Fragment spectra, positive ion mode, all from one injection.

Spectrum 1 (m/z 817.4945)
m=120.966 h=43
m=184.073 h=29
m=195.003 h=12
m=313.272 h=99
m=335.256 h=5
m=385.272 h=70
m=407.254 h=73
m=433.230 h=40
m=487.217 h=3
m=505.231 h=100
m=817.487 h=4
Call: Best ion formula, uncertain: C44H75NaO10P+. RT 41.3 min.
Peaks: 184.073 = C9H12O4+•; 195.003 = C3H9NaO6P+; 313.272 = C19H37O3+; 385.272 = C25H37O3+; 433.230 = C19H39NaO7P+; 505.231 = C25H39NaO7P+; 817.487 = precursor

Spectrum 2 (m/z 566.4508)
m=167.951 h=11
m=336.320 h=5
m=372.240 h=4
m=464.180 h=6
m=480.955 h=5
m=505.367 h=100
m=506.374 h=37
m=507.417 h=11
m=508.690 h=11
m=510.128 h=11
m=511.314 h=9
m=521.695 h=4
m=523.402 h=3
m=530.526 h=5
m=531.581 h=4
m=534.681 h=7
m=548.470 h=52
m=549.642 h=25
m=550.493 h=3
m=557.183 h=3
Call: The ion is C30H65NO6P+. This scan alone may not settle the call. Much of the strong signal is not assigned to this ion. RT 41.8 min.

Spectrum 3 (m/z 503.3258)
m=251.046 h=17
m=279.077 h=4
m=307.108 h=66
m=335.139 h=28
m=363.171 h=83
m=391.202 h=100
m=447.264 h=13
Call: Tentatively bis(2,4-ditert-butylphenyl) ethyl phosphate, CCOP(=O)(Oc1ccc(C(C)(C)C)cc1C(C)(C)C)Oc1ccc(C(C)(C)C)cc1C(C)(C)C (C30H47O4P, [M+H]+). Likely class: Organic phosphoric acids and derivatives. Confidence 0.65. RT 41.7 min.
Peaks: 251.046 = C12H12O4P+; 279.077 = C14H16O4P+; 307.108 = C16H20O4P+; 335.139 = C18H24O4P+; 363.171 = C20H28O4P+; 391.202 = C22H32O4P+; 447.264 = C26H40O4P+
Ranked candidates for C30H47O4P [M+H]+: 0.65 bis(2,4-ditert-butylphenyl) ethyl phosphate, CCOP(=O)(Oc1ccc(C(C)(C)C)cc1C(C)(C)C)Oc1ccc(C(C)(C)C)cc1C(C)(C)C; 0.35 something else

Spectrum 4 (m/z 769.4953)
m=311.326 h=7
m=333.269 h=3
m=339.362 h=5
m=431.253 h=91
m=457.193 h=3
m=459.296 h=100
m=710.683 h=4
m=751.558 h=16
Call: Best ion formula, uncertain: C40H75NaO10P+. Another ion of the same compound would help confirm this. RT 41.8 min.

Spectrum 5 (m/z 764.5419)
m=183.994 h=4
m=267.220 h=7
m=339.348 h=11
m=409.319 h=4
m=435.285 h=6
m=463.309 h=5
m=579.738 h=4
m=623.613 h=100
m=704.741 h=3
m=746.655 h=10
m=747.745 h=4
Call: Best ion formula, uncertain: C40H79NO10P+. This scan alone may not settle the call. Much of the strong signal is not assigned to this ion. RT 41.7 min.

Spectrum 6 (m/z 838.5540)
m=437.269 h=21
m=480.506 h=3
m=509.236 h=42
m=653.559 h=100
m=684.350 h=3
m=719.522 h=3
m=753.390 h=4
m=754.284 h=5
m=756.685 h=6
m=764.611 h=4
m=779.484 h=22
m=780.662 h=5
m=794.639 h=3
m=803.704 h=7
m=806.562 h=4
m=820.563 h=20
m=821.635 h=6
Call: Best ion formula, uncertain: C46H81NO10P+. Likely class: Glycerophospholipids. Confidence 0.53. RT 41.5 min.
Peaks: 437.269 = C28H37O4+; 653.559 = C40H78O4P+; 779.484 = C43H72O10P+

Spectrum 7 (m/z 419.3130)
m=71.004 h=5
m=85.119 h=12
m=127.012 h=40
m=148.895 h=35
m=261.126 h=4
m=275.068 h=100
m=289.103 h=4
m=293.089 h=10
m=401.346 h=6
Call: The ion is C26H43O4+. This scan alone may not settle the call. Much of the strong signal is not assigned to this ion. RT 41.1 min.

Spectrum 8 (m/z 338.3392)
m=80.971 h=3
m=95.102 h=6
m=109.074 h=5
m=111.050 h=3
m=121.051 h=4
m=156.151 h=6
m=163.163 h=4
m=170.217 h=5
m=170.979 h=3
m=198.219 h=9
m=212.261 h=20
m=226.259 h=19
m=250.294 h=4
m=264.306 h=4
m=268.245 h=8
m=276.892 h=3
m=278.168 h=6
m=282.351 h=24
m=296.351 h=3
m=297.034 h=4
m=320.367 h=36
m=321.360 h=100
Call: Best ion formula, uncertain: C22H44NO+. This scan alone may not settle the call. RT 41.5 min.

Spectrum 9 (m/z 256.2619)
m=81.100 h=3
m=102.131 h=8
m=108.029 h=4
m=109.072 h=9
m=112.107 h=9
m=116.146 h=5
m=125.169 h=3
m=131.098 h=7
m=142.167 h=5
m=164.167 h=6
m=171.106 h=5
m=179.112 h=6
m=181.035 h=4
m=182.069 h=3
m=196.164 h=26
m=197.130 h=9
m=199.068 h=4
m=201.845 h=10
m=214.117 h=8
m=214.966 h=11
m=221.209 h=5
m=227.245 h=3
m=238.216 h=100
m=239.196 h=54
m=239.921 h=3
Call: Best ion formula, uncertain: C16H34NO+. Much of the strong signal is not assigned to this ion. RT 41.4 min.

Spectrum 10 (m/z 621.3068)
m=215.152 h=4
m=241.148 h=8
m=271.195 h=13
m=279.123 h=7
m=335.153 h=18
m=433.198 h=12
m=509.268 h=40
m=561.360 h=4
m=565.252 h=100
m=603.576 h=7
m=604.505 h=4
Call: The ion is C33H51O7P2+. This scan alone may not settle the call. RT 41.5 min.

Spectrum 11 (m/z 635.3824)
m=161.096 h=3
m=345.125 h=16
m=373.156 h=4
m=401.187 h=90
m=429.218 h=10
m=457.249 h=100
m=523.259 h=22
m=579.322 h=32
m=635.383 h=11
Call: Neutral losses: C4H8 to 579.322. Formula candidates: C39H56O5P+ (score 0.38, explains 100%). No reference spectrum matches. RT 41.1 min.

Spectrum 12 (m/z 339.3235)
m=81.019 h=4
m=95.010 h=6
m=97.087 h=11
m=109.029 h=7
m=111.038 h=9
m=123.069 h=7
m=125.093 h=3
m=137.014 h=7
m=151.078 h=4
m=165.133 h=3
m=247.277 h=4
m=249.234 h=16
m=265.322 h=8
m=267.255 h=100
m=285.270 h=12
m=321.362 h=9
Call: Best ion formula, uncertain: C22H43O2+. Much of the strong signal is not assigned to this ion. RT 41.0 min.

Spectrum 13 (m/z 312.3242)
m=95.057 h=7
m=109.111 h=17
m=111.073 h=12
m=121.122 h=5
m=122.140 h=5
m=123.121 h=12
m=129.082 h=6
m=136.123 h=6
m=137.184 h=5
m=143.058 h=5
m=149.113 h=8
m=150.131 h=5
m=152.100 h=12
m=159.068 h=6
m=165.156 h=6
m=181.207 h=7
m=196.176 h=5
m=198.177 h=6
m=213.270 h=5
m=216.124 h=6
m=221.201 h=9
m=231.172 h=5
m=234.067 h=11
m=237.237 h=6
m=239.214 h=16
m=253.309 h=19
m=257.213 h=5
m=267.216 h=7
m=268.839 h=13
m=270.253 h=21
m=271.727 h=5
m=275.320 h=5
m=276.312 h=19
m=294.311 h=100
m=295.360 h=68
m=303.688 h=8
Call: Best ion formula, uncertain: C20H42NO+. RT 41.8 min.

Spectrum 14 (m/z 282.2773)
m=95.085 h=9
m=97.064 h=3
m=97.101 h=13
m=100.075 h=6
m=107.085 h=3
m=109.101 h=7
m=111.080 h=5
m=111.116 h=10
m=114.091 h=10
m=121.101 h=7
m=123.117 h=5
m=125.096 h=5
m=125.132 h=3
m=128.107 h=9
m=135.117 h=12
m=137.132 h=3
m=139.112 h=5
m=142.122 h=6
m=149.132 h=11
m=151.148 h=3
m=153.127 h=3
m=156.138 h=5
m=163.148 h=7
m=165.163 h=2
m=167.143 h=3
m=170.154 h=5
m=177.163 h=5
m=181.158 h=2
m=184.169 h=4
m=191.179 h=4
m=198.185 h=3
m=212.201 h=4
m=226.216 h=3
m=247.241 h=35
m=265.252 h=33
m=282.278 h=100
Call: Tentatively the lipid FA 18:1 amide (C18H35NO, [M+H]+). Confidence 0.61. RT 41.0 min.
Peaks: 95.085 = C7H11+; 97.064 = C6H9O+; 97.101 = C7H13+; 100.075 = C5H10NO+; 107.085 = C8H11+; 109.101 = C8H13+; 111.080 = C7H11O+; 111.116 = C8H15+; 114.091 = C6H12NO+; 121.101 = C9H13+; 123.117 = C9H15+; 125.096 = C8H13O+; 125.132 = C9H17+; 128.107 = C7H14NO+; 135.117 = C10H15+; 137.132 = C10H17+; 139.112 = C9H15O+; 142.122 = C8H16NO+; 149.132 = C11H17+; 151.148 = C11H19+; 153.127 = C10H17O+; 156.138 = C9H18NO+; 165.163 = C12H21+; 167.143 = C11H19O+; 170.154 = C10H20NO+; 181.158 = C12H21O+; 184.169 = C11H22NO+; 198.185 = C12H24NO+; 212.201 = C13H26NO+; 226.216 = C14H28NO+; 247.241 = C18H31+; 265.252 = C18H33O+; 282.278 = precursor

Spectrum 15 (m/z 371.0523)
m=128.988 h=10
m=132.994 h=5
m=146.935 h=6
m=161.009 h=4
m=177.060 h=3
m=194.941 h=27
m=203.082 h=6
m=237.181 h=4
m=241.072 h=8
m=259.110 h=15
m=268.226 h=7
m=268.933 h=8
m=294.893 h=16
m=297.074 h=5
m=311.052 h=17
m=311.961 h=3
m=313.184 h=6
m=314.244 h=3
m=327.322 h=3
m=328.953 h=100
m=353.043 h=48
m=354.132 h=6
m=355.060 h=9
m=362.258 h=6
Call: Reads as metal adduct ion. This scan alone may not settle the call. Confidence 0.76. RT 41.3 min.

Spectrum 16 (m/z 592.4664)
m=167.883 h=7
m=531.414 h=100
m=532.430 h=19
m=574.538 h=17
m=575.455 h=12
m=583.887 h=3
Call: The ion is C32H67NO6P+. Likely class: Glycerophospholipids. This scan alone may not settle the call. Confidence 0.98. RT 41.6 min.
Peaks: 531.414 = C30H60O5P+

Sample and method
Organism or sample type: Homo sapiens
MS platform: LTQ Orbitrap Velos
Preparation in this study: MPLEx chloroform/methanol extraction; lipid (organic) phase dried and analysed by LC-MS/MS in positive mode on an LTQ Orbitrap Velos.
Material: Calu-3 2B4 cells
Treatment: mock infection
Method: lipidomics, positive mode
Time: 18 hours
Title: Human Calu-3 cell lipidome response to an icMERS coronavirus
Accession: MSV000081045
